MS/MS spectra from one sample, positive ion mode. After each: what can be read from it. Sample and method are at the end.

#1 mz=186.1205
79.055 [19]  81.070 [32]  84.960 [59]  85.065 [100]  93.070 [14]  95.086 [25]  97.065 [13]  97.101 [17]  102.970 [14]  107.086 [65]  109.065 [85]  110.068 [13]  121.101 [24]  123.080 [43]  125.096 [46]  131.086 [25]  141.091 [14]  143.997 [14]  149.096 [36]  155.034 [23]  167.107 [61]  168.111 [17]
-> Ion C10H17O3+, likely [M+H]+ of C10H16O3; structure open. What was isolated is the M+1 isotope of that ion. (p = 0.77). RT = 1.4 min

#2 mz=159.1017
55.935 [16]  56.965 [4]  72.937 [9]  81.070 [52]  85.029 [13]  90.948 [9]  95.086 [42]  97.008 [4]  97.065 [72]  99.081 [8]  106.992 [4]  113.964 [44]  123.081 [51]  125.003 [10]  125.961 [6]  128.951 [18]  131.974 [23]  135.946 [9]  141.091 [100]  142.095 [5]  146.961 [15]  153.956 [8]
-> Ion C8H15O3+, likely [M+H]+ of C8H14O3; structure open. (p = 0.90). RT = 1.4 min.
Assigned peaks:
- 141.091 = C8H13O2+ (H2O lost)
- 99.081 = C6H11O+ (C2H4O2 lost)
- 97.065 = C6H9O+ (C2H6O2 lost)
- 95.086 = C7H11+ (CH2O2 + H2O lost)
- 85.029 = C4H5O2+ (C4H10O lost)
- 81.070 = C6H9+ (C2H6O3 lost)

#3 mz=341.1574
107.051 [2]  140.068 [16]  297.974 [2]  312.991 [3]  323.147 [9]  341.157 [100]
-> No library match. No confident formula. Precursor loses H2O to 323.147. RT = 1.4 min

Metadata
Species: Homo sapiens
Mass spectrometer: Q Exactive
Study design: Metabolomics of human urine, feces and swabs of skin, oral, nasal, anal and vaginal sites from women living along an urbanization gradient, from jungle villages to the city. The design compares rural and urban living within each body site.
Sample metadata: extract: ethanol-water (9:1); method: C18 positive ESI, Q Exactive; clinical group: healthy; material: arm skin
Data set: Amerindians UrbanizationGradient
Repository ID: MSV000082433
